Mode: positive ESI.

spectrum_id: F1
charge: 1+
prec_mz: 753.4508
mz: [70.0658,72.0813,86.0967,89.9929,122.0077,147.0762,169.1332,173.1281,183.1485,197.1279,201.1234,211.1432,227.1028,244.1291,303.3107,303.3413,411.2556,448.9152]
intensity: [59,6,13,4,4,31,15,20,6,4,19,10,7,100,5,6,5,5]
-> Small ions: 147.0762 C5H11N2O3+, 86.0967 C5H12N+, 72.0813 C4H10N+. No confident formula. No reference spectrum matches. Eluted at 135 s.

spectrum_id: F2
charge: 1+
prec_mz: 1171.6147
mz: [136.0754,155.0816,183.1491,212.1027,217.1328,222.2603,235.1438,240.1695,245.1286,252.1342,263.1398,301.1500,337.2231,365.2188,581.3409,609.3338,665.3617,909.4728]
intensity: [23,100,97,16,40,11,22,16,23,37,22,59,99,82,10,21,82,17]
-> Small ions: 155.0816 C7H11N2O2+, 136.0754 C8H10NO+. No confident formula. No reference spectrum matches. Eluted at 180 s.

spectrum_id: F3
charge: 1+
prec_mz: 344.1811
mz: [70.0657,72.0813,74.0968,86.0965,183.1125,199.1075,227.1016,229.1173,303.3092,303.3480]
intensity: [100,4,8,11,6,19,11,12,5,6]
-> Likely Pro-Glu-Val, CC(C)C(NC(=O)C(CCC(=O)O)NC(=O)C1CCCN1)C(=O)O or a close isomer (C15H25N3O6, [M+H]+). Estimated probability 0.75. Eluted at 192 s.
Candidates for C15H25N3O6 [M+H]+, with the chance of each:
- Pro-Glu-Val, CC(C)C(NC(=O)C(CCC(=O)O)NC(=O)C1CCCN1)C(=O)O 75%
- none of these 25%
Peak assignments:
- 70.0657 C4H8N+
- 72.0813 C4H10N+
- 74.0968 C4H12N+
- 86.0965 C5H12N+
- 183.1125 C9H15N2O2+
- 199.1075 C9H15N2O3+

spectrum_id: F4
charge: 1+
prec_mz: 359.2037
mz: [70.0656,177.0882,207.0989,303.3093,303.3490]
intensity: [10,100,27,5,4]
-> Small ions: 70.0656 C4H8N+. No confident formula. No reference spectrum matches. Eluted at 218 s.

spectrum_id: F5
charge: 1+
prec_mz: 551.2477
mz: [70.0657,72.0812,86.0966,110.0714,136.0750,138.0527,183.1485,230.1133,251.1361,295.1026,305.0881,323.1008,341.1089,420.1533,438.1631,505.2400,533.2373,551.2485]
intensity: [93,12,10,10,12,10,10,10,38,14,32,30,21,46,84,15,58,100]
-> C27H36N4NaO7+; most likely C27H36N4O7 as [M+Na]+. No structure assigned. A better scan would help confirm this. Estimated probability 0.78. Eluted at 225 s.
Peak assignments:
- 70.0657 C4H8N+
- 72.0812 C4H10N+
- 86.0966 C5H12N+
- 110.0714 C5H8N3+
- 136.0750 C8H10NO+
- 138.0527 C5H9NNaO2+
- 183.1485 C10H19N2O+
- 230.1133 C9H16N3O4+
- 295.1026 C10H16N4NaO5+
- 305.0881 C13H13N4O5+
- 323.1008 C16H16N2NaO4+
- 341.1089 C13H17N4O7+
- 420.1533 C21H23N3NaO5+
- 438.1631 C21H25N3NaO6+
- 533.2373 C27H34N4NaO6+
- 551.2485 C27H36N4NaO7+ (precursor)

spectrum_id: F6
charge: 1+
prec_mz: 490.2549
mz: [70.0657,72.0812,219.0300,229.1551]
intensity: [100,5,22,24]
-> Small ions: 72.0812 C4H10N+, 70.0657 C4H8N+. No confident formula. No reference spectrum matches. Eluted at 243 s.

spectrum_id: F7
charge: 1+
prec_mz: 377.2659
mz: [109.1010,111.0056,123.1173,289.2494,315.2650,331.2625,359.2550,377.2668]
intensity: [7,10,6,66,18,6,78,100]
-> C21H38NaO4+; most likely C21H38O4 as [M+Na]+. No structure assigned. Eluted at 343 s.

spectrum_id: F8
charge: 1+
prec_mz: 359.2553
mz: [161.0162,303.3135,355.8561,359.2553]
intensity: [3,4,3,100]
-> The ion is C21H36NaO3+. This ion alone may not settle the call. Eluted at 356 s.

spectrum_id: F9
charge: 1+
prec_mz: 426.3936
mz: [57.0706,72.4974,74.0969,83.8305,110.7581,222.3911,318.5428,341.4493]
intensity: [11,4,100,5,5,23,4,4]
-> Ion formula probably C26H52NO3+. Estimated probability 0.77. Eluted at 363 s.
Peak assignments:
- 57.0706 C4H9+
- 74.0969 C4H12N+

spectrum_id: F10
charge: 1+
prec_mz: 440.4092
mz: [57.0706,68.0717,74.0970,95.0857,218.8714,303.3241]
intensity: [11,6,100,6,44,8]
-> Ion formula probably C27H54NO3+. Estimated probability 0.78. Eluted at 369 s.
Peak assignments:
- 57.0706 C4H9+
- 74.0970 C4H12N+
- 95.0857 C7H11+

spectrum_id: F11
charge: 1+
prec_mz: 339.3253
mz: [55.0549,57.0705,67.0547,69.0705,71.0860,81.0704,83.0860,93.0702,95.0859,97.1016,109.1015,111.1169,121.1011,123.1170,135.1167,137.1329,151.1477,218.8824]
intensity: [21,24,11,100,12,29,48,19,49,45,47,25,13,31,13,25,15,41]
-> [M+H-H2O]+ of C22H44O3; a weak lead is 8-hydroxydocosanoic acid, CCCCCCCCCCCCCCC(O)CCCCCCC(=O)O or something close to it. Class: Fatty Acyls. Estimated probability 0.51. Eluted at 375 s.
Peak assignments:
- 55.0549 C4H7+
- 57.0705 C4H9+
- 67.0547 C5H7+
- 69.0705 C5H9+
- 71.0860 C5H11+
- 81.0704 C6H9+
- 83.0860 C6H11+
- 93.0702 C7H9+
- 95.0859 C7H11+
- 97.1016 C7H13+
- 109.1015 C8H13+
- 111.1169 C8H15+
- 121.1011 C9H13+
- 123.1170 C9H15+
- 135.1167 C10H15+
- 137.1329 C10H17+
- 151.1477 C11H19+

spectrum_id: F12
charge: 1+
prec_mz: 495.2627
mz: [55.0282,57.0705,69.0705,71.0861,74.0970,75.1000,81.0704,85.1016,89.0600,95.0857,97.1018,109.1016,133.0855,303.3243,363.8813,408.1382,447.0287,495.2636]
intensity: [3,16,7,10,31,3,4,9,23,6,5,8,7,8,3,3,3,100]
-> Ion formula probably C28H41NaO4P+. This ion alone may not settle the call. Eluted at 381 s.

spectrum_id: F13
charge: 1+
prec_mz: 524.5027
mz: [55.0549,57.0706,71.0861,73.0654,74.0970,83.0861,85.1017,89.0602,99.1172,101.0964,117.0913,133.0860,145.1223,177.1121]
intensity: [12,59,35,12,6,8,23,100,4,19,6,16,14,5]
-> Small ions: 145.1223 C8H17O2+, 133.0860 C6H13O3+, 117.0913 C6H13O2+, 101.0964 C6H13O+, 89.0602 C4H9O2+, 85.1017 C6H13+, 83.0861 C6H11+, 74.0970 C4H12N+, 73.0654 C4H9O+, 71.0861 C5H11+. No confident formula. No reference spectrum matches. Eluted at 381 s.

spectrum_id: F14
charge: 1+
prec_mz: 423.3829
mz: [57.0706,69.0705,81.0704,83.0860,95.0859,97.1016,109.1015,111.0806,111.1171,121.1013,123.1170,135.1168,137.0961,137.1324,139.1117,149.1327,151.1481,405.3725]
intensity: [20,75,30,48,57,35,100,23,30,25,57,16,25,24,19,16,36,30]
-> C27H51O3+; most likely C27H50O3 as [M+H]+. No structure assigned. Estimated probability 0.87. Eluted at 382 s.
Peak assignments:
- 57.0706 C4H9+
- 69.0705 C5H9+
- 81.0704 C6H9+
- 83.0860 C6H11+
- 95.0859 C7H11+
- 97.1016 C7H13+
- 109.1015 C8H13+
- 111.0806 C7H11O+
- 111.1171 C8H15+
- 121.1013 C9H13+
- 123.1170 C9H15+
- 135.1168 C10H15+
- 137.0961 C9H13O+
- 137.1324 C10H17+
- 139.1117 C9H15O+
- 149.1327 C11H17+
- 151.1481 C11H19+
- 405.3725 C27H49O2+

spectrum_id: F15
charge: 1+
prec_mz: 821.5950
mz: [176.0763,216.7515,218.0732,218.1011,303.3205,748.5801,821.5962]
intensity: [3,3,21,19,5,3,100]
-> The ion is C42H86NaO13+. This ion alone may not settle the call. Eluted at 389 s.

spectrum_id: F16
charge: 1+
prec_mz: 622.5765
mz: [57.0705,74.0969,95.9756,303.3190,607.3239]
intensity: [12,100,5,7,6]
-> Ion formula probably C39H76NO4+. Estimated probability 0.72. Eluted at 400 s.
Peak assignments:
- 57.0705 C4H9+

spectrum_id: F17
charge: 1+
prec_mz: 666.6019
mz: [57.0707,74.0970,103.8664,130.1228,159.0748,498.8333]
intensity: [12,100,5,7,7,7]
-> Small ions: 130.1228 C7H16NO+, 74.0970 C4H12N+. Ranked ion formulas (unconfirmed): C41H80NO5+ (score 0.60, explains 53%). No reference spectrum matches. Eluted at 403 s.

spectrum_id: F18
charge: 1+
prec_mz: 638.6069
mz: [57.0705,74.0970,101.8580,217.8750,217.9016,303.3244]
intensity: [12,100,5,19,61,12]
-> Ion formula probably C40H80NO4+. Estimated probability 0.73. Eluted at 405 s.
Peak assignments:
- 57.0705 C4H9+

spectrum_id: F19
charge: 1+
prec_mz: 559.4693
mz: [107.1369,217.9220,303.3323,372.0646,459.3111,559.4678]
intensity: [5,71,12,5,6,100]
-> The ion is C34H64NaO4+. This ion alone may not settle the call. Eluted at 406 s.

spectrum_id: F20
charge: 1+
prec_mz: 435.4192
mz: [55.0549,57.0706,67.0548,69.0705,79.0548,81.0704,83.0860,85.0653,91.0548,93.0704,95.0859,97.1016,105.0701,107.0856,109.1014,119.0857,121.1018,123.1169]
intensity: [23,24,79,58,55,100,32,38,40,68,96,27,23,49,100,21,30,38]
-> C29H55O2+; most likely C29H54O2 as [M+H]+. No structure assigned. Estimated probability 0.72. Eluted at 408 s.
Peak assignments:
- 55.0549 C4H7+
- 57.0706 C4H9+
- 67.0548 C5H7+
- 69.0705 C5H9+
- 79.0548 C6H7+
- 81.0704 C6H9+
- 83.0860 C6H11+
- 85.0653 C5H9O+
- 91.0548 C7H7+
- 93.0704 C7H9+
- 95.0859 C7H11+
- 97.1016 C7H13+
- 105.0701 C8H9+
- 107.0856 C8H11+
- 109.1014 C8H13+
- 119.0857 C9H11+
- 121.1018 C9H13+
- 123.1169 C9H15+

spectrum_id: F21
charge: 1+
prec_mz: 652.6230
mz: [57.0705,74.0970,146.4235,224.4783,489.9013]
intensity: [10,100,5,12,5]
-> The ion is C41H82NO4+. Estimated probability 0.94. Eluted at 434 s.
Peak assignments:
- 57.0705 C4H9+

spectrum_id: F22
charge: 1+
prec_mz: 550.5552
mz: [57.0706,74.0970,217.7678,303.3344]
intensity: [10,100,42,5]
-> Ion formula probably C36H72NO2+. Estimated probability 0.86. Eluted at 437 s.
Peak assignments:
- 57.0706 C4H9+
- 74.0970 C4H12N+

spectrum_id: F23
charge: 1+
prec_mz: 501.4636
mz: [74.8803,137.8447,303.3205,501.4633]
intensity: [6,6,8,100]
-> Ion formula probably C32H62NaO2+. This ion alone may not settle the call. Eluted at 443 s.

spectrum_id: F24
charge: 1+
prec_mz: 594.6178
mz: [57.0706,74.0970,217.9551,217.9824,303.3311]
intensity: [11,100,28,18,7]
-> Ion formula probably C39H80NO2+. Estimated probability 0.72. Eluted at 484 s.
Peak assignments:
- 57.0706 C4H9+

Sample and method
Listed for the study as a whole: Botrytis cinerea, Bacillus subtilis
Instrument: Q Exactive HF
Study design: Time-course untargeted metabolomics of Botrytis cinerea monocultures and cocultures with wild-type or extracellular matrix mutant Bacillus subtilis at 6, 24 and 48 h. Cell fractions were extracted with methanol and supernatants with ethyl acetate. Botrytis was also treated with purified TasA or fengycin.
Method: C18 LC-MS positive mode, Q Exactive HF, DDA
Project: Botrytis-Bacillus - Interaction
Tags: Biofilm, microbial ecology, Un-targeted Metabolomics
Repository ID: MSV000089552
